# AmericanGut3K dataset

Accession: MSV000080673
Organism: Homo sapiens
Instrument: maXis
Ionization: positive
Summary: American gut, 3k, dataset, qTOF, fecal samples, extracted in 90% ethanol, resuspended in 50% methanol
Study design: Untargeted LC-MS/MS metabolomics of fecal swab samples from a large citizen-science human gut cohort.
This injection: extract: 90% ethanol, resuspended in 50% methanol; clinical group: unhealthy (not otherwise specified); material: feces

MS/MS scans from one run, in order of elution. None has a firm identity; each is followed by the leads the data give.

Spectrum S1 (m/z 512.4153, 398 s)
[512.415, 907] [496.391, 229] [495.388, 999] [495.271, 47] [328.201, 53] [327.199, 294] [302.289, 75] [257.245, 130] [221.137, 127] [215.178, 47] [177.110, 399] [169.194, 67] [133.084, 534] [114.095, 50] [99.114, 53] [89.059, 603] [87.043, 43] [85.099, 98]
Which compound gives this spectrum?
By mass alone: 169.194 C12H25+, 89.059 C4H9O2+. Possible markers: 89.059 (polyethylene glycol unit).

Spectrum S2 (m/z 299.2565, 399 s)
[299.256, 999](C18H35O3+ precursor) [281.248, 227] [263.235, 162](C18H31O+) [253.251, 213](C17H33O+) [245.224, 125](C18H29+) [240.232, 54] [235.244, 68] [165.121, 66] [151.110, 67](C10H15O+) [141.125, 432](C9H17O+) [123.115, 192](C9H15+) [111.115, 98](C8H15+) [109.101, 154](C8H13+) [107.086, 85] [97.100, 252](C7H13+) [95.085, 133](C7H11+) [83.085, 210](C6H11+) [81.069, 141](C6H9+)
Best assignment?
Ion C18H35O3+, likely [M+H]+ of C18H34O3; structure open. Estimated probability 0.86.
Possible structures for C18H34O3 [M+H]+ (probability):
  10-Oxooctadecanoic acid, CCCCCCCCC(=O)CCCCCCCCC(=O)O, p=26%
  FA 18:1+1O, CCCCCCCCC1OC1CCCCCCCC(=O)O, p=5%
  something else, p=69%

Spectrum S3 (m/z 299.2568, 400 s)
[299.255, 999](C18H35O3+ precursor) [281.246, 243](C18H33O2+) [263.235, 269](C18H31O+) [253.253, 271] [246.232, 64](C18H30+•) [245.223, 128](C18H29+) [240.228, 66] [235.241, 60](C17H31+) [179.177, 62](C13H23+) [179.142, 91] [142.129, 62] [141.127, 294](C9H17O+) [123.115, 127](C9H15+) [111.116, 106](C8H15+) [109.099, 61] [107.086, 77] [97.097, 94] [81.068, 91](C6H9+)
Best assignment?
Ion C18H35O3+, likely [M+H]+ of C18H34O3; structure open. Estimated probability 0.86.
Possible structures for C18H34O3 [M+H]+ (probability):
  10-Oxooctadecanoic acid, CCCCCCCCC(=O)CCCCCCCCC(=O)O, p=26%
  FA 18:1+1O, CCCCCCCCC1OC1CCCCCCCC(=O)O, p=5%
  something else, p=69%

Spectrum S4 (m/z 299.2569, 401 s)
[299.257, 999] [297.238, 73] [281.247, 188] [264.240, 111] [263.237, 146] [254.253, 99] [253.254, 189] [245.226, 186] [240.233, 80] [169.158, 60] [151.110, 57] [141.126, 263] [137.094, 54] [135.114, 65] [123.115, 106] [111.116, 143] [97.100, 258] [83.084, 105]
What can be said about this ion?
Ion formula C18H35O3+; adduct and structure open. A better scan would help confirm this.

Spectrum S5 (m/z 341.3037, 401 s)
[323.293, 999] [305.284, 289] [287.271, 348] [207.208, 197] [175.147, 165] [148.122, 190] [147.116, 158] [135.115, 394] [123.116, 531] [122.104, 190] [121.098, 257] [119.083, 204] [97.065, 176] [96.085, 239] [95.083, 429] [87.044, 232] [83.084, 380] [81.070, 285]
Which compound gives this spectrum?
Ion formula probably C21H41O3+.

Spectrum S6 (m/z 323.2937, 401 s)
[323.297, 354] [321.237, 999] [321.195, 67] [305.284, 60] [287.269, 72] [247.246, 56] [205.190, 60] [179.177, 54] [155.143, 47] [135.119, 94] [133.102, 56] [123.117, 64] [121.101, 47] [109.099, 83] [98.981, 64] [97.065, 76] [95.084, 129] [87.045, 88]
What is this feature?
Ion formula C21H39O2+; adduct and structure open. A better scan would help confirm this. Some main peaks are unassigned, so the spectrum may be mixed.

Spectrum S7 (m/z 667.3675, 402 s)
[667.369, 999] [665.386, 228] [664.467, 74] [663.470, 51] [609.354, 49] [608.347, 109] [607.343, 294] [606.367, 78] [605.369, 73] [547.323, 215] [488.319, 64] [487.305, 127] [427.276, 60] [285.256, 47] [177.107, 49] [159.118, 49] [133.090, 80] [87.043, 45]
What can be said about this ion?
Mass differences fit C2H4O2 to 607.343. By mass alone: 87.043 C4H7O2+.

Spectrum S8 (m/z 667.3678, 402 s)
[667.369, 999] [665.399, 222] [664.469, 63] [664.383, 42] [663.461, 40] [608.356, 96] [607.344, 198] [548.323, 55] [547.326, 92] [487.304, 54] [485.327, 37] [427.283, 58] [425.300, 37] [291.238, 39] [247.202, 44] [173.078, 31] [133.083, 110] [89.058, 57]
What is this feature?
Mass differences fit C2H4O2 to 607.344. By mass alone: 89.058 C4H9O2+. Possible markers: 89.058 (polyethylene glycol unit).

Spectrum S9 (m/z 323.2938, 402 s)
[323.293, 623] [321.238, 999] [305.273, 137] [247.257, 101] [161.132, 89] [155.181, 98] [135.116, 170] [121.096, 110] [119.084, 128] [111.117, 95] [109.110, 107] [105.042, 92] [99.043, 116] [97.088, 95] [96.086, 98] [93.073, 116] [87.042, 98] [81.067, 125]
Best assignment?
Ion formula C21H39O2+; adduct and structure open. A better scan would help confirm this.

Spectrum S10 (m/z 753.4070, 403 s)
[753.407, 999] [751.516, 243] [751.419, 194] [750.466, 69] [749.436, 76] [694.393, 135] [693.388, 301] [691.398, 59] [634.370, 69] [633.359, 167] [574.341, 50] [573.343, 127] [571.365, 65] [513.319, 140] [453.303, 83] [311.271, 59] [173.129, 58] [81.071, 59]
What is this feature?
Unknown.

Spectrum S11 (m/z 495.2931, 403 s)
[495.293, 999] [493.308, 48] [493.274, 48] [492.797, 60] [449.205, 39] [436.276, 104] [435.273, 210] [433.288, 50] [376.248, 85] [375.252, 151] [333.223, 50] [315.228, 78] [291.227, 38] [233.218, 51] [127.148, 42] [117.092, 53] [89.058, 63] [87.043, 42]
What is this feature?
Mass differences fit C6H12O6 to 315.228. By mass alone: 89.058 C4H9O2+, 87.043 C4H7O2+. Possible markers: 89.058 (polyethylene glycol unit).

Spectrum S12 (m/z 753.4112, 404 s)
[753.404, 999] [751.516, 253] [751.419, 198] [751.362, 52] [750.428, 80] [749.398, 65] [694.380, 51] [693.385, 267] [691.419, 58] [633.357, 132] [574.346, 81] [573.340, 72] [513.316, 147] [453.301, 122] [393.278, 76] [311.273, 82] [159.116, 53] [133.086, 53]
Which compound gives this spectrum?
Mass differences fit C2H4O2 to 693.385, C6H12O6 to 573.340. By mass alone: 159.116 C12H15+.

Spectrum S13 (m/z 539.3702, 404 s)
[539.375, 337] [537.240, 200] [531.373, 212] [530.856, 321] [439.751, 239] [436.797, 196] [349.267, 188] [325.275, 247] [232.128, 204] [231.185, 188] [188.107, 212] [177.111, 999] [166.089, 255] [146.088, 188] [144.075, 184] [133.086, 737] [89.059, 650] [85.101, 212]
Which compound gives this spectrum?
By mass alone: 144.075 C5H10N3O2+, 89.059 C4H9O2+, 85.101 C6H13+. Possible markers: 89.059 (polyethylene glycol unit).

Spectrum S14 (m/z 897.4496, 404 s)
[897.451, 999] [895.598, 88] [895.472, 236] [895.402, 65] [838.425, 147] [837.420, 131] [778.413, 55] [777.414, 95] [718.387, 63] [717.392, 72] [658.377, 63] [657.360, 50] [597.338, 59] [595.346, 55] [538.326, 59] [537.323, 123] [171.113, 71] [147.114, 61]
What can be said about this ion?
Mass differences fit C2H4O2 to 837.420.

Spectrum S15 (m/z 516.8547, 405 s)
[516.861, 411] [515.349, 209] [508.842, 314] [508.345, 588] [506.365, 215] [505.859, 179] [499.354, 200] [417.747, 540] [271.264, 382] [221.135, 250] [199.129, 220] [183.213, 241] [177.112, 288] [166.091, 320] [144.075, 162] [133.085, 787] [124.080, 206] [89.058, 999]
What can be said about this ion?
By mass alone: 133.085 C6H13O3+, 89.058 C4H9O2+. Possible markers: 133.085 (polyethylene glycol unit), 89.058 (polyethylene glycol unit).

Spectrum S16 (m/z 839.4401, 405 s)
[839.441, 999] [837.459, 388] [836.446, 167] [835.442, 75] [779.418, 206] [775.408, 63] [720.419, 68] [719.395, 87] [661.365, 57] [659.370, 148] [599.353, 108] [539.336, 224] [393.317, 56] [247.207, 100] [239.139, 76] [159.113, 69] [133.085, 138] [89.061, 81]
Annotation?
Mass differences fit C6H12O6 to 659.370. By mass alone: 133.085 C6H13O3+. Possible markers: 133.085 (polyethylene glycol unit).

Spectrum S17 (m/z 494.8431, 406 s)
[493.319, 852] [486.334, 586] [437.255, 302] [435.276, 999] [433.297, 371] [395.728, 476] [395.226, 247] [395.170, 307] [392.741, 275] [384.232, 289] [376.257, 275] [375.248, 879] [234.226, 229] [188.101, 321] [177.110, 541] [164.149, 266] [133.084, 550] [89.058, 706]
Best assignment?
By mass alone: 89.058 C4H9O2+. Possible markers: 89.058 (polyethylene glycol unit).

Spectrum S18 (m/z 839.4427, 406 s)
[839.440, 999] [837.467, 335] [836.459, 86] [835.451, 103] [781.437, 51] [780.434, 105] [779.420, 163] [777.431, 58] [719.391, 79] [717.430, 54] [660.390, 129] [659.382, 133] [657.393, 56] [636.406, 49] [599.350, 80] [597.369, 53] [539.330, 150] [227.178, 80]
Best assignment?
No annotation.

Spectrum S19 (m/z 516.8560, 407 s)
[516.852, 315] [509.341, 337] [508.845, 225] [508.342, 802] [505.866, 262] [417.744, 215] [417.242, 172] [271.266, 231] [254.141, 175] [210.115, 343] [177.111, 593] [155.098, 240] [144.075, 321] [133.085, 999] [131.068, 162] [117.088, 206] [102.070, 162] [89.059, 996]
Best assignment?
By mass alone: 144.075 C5H10N3O2+, 89.059 C4H9O2+. Possible markers: 89.059 (polyethylene glycol unit).

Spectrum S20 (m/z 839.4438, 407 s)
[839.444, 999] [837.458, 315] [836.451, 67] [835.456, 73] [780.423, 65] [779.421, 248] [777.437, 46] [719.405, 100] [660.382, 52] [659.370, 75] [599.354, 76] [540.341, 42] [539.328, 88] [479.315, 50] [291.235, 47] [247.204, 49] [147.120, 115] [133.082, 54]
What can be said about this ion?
Unknown.

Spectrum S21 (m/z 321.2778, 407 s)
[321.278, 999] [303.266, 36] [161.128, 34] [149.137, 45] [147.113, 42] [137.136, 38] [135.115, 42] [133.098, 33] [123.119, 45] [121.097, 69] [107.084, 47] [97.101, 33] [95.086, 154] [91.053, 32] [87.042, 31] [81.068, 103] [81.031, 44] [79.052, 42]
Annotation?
Ion formula C21H37O2+; adduct and structure open.

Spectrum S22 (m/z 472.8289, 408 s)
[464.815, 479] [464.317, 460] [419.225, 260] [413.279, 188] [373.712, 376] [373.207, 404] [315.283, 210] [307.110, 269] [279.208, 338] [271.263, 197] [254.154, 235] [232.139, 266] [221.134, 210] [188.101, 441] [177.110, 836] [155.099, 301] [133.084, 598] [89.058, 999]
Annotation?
By mass alone: 89.058 C4H9O2+. Possible markers: 89.058 (polyethylene glycol unit).

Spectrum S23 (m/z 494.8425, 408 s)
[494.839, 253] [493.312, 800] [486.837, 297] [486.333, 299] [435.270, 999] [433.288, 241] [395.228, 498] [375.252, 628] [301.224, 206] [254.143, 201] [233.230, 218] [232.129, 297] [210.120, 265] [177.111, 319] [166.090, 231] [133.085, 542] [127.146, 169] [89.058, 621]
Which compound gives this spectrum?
By mass alone: 127.146 C9H19+, 89.058 C4H9O2+. Possible markers: 89.058 (polyethylene glycol unit).

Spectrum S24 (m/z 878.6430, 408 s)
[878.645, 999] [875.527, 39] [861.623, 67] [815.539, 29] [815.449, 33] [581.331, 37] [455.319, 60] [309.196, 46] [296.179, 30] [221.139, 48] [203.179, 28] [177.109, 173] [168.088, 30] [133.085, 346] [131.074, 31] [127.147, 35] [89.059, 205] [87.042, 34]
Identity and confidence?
By mass alone: 133.085 C6H13O3+, 127.147 C9H19+, 89.059 C4H9O2+. Possible markers: 133.085 (polyethylene glycol unit), 89.059 (polyethylene glycol unit).

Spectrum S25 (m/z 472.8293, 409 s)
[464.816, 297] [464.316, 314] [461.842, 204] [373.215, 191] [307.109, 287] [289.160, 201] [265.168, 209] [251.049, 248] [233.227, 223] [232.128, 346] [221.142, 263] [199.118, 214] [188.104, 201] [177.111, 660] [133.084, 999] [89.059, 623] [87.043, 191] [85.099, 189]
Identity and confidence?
By mass alone: 89.059 C4H9O2+, 87.043 C4H7O2+, 85.099 C6H13+. Possible markers: 89.059 (polyethylene glycol unit).
